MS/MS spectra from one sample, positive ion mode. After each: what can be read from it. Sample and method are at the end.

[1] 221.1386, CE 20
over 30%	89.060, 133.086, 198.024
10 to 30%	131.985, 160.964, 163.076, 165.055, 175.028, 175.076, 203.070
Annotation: Ion C10H21O5+, likely [M+H]+ of C10H20O5; structure open.

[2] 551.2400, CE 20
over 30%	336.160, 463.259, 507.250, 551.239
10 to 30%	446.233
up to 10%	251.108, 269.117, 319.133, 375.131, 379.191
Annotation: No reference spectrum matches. Candidate ion formulas, none certain: C30H35N2O8+ (80% of fragment height). Mass differences fit CO2 to 507.250.

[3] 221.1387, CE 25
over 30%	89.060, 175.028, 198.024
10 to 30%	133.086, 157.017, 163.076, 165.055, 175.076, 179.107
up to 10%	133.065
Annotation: Ion C10H21O5+, likely [M+H]+ of C10H20O5; structure open. Some main peaks are unassigned, so the spectrum may be mixed.

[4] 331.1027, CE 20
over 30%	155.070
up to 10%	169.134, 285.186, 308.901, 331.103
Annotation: Ion C14H19O9+, likely [M+H]+ of C14H18O9; structure open. Likely class: Organooxygen compounds. Estimated probability 0.72.
Annotated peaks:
- 155.070: C8H11O3+ (loss of C6H8O6)
- 331.103: C14H19O9+ (precursor)

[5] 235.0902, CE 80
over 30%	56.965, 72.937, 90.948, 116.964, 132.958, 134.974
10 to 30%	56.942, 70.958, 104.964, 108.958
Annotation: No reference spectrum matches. Formula: undetermined.

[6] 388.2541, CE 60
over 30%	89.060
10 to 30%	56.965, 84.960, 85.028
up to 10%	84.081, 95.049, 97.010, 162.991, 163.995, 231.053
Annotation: [M+NH4]+ of C16H34O9; best candidate, uncertain: Octaethylene glycol, OCCOCCOCCOCCOCCOCCOCCOCCO. Estimated probability 0.54.
Annotated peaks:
- 85.028: C4H5O2+
- 89.060: C4H9O2+
- 95.049: C6H7O+
Possible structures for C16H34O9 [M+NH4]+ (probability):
- Octaethylene glycol, OCCOCCOCCOCCOCCOCCOCCOCCO (54%)
- none of these (46%)

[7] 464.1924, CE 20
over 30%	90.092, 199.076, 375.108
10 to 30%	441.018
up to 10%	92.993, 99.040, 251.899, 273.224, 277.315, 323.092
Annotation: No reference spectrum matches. Candidate ion formulas, none certain: C23H30NO9+ (46% of fragment height). Low-mass fragments fit 90.092 C4H12NO+.

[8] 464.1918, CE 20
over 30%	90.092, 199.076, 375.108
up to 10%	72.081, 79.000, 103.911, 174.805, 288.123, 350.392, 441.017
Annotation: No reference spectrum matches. Candidate ion formulas, none certain: C23H30NO9+ (61% of fragment height). If C23H30NO9+: peaks explained: 375.108 C19H19O8+, 288.123 C16H18NO4+, 199.076 C13H11O2+.

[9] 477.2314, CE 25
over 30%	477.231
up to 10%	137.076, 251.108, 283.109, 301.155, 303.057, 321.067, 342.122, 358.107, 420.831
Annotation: Tentative composition C20H38NaO11+. Another ion of the same compound would help confirm this.

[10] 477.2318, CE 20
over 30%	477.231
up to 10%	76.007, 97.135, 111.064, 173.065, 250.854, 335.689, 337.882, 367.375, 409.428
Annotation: Tentative composition C20H38NaO11+. Another ion of the same compound would help confirm this.

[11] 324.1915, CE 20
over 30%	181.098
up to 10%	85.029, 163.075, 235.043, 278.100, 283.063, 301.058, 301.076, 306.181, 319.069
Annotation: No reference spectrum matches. Candidate ion formulas, none certain: C16H26N3O4+ (41% of fragment height).

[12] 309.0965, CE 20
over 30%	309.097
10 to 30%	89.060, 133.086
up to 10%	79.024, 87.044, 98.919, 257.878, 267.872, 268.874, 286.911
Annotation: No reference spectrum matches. Formula: undetermined. Low-mass fragments fit 89.060 C4H9O2+, 87.044 C4H7O2+. Often a marker: 89.060 (polyethylene glycol unit); isomers are possible.

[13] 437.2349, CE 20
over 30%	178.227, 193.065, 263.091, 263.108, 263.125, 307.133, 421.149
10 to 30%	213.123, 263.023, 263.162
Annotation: Tentative composition C18H38NaO10+. Another ion of the same compound would help confirm this. Some main peaks are unassigned, so the spectrum may be mixed.

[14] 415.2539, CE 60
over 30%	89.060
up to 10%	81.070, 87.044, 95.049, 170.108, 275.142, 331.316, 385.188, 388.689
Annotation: Likely Nonaethylene glycol, OCCOCCOCCOCCOCCOCCOCCOCCOCCO (C18H38O10, [M+H]+). Estimated probability 0.75.
Annotated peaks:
- 87.044: C4H7O2+
- 89.060: C4H9O2+ from *CCOCCO
Possible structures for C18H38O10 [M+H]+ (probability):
- Nonaethylene glycol, OCCOCCOCCOCCOCCOCCOCCOCCOCCO (75%)
- none of these (25%)

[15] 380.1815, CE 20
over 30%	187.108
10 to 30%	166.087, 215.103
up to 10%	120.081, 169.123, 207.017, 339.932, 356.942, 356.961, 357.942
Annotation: Tentatively Asp-Val-Phe, CC(C)C(NC(=O)C(N)CC(=O)O)C(=O)NC(Cc1ccccc1)C(=O)O or a related isomer (C18H25N3O6, [M+H]+). Estimated probability 0.53.
Annotated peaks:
- 120.081: C8H10N+
- 166.087: C9H12NO2+
- 169.123: C10H17O2+
- 187.108: C8H15N2O3+ (loss of C10H11NO3)
- 215.103: C9H15N2O4+ (loss of C9H11NO2)
Possible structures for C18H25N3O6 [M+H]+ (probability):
- Asp-Val-Phe, CC(C)C(NC(=O)C(N)CC(=O)O)C(=O)NC(Cc1ccccc1)C(=O)O (53%)
- none of these (47%)

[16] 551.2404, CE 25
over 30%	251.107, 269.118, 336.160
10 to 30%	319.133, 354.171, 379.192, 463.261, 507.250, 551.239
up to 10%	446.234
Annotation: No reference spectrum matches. Candidate ion formulas, none certain: C30H35N2O8+ (85% of fragment height). Mass differences fit CO2 to 507.250.

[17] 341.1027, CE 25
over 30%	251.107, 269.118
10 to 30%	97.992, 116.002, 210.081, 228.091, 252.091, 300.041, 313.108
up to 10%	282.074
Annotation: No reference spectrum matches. Formula: undetermined. Mass differences fit CO to 313.108.

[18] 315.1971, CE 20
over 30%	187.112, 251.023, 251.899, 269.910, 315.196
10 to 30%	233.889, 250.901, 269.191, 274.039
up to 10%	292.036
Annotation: Ion formula C20H27O3+; adduct and structure open. Some main peaks are unassigned, so the spectrum may be mixed.

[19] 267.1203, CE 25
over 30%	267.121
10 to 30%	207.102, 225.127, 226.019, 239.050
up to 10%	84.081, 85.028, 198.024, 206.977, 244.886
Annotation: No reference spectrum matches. Formula: undetermined. Low-mass fragments fit 85.028 C4H5O2+, 84.081 C5H10N+. Often a marker: 84.081 (lysine or pipecolate immonium); isomers are possible.

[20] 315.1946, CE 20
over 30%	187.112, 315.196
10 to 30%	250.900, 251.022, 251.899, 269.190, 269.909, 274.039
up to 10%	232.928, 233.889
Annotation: Tentatively CC(C)c1ccc2c(c1)C(=O)CC1C(C)(C(=O)O)CCCC21C or a related isomer (C20H26O3, [M+H]+).

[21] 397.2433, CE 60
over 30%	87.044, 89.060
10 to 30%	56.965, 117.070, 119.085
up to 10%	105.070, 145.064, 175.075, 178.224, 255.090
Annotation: Tentative composition C18H37O9+. Another ion of the same compound would help confirm this. Estimated probability 0.80.
Annotated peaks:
- 87.044: C4H7O2+
- 89.060: C4H9O2+
- 105.070: C8H9+
- 117.070: C9H9+
- 119.085: C9H11+
- 145.064: C10H9O+
- 175.075: C11H11O2+

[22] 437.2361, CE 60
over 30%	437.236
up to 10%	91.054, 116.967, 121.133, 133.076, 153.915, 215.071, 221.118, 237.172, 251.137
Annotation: Ion formula C18H38NaO10+; adduct and structure open. Another ion of the same compound would help confirm this.

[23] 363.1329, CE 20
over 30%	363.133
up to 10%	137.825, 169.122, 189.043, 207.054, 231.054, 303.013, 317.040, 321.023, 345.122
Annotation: Probably not a sample metabolite as such: calcium adduct ion, CaC14H27O8+. A better scan would help confirm this. Estimated probability 0.69.

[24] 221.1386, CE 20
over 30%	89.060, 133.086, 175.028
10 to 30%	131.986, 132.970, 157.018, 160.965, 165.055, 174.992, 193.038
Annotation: Ion C10H21O5+, likely [M+H]+ of C10H20O5; structure open.

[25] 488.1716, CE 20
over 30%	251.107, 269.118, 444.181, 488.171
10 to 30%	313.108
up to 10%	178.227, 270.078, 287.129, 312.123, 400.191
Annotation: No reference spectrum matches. Candidate ion formulas, none certain: C28H26NO7+ (62% of fragment height); C23H31NNaO7S+ (68% of fragment height). Mass differences fit CO2 to 444.181.

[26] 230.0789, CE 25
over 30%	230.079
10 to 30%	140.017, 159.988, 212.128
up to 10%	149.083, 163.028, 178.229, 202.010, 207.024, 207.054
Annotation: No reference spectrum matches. Formula: undetermined.

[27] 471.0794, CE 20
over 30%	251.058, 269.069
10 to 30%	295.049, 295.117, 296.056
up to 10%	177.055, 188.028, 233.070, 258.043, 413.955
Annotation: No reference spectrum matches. Candidate ion formulas, none certain: C21H19N4O5S2+ (84% of fragment height).

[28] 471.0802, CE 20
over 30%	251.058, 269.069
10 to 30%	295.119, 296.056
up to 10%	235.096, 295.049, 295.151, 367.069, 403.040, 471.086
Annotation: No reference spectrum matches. Candidate ion formulas, none certain: C18H20N2O11P+ (82% of fragment height).

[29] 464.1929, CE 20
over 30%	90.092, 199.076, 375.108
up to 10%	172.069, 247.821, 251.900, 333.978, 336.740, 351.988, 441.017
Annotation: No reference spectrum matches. Candidate ion formulas, none certain: C23H30NO9+ (58% of fragment height). Low-mass fragments fit 90.092 C4H12NO+.

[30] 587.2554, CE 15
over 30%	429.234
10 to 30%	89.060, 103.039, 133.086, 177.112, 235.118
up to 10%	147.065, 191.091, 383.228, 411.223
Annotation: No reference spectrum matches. Formula: undetermined. Low-mass fragments fit 133.086 C6H13O3+, 103.039 C4H7O3+, 89.060 C4H9O2+. Often a marker: 133.086 (polyethylene glycol unit); isomers are possible.

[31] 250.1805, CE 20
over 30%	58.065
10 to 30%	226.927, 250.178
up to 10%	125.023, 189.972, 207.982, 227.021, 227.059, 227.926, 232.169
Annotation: Likely N,O-Desmethyltramadol, CN(C)CC1CCCCC1(O)c1cccc(O)c1 (C15H23NO2, [M+H]+). Estimated probability 0.71.
Annotated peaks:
- 58.065: C3H8N+ dimethyliminium
- 250.178: C15H24NO2+ (precursor)
Possible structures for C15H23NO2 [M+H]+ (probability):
- N,O-Desmethyltramadol, CN(C)CC1CCCCC1(O)c1cccc(O)c1 (71%)
- none of these (29%)

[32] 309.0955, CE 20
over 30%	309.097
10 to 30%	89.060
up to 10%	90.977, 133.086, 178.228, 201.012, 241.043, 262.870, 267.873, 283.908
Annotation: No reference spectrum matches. Formula: undetermined. Low-mass fragments fit 133.086 C6H13O3+, 89.060 C4H9O2+. Often a marker: 133.086 (polyethylene glycol unit), 89.060 (polyethylene glycol unit); isomers are possible.

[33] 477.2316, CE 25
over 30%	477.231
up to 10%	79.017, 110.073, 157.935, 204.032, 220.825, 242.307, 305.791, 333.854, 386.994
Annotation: Tentative composition C20H38NaO11+. Another ion of the same compound would help confirm this.

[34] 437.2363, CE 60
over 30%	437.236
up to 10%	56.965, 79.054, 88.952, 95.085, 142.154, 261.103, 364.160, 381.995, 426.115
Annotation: Ion formula C18H38NaO10+; adduct and structure open. Another ion of the same compound would help confirm this.

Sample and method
Source given for the study: Homo sapiens
Dataset: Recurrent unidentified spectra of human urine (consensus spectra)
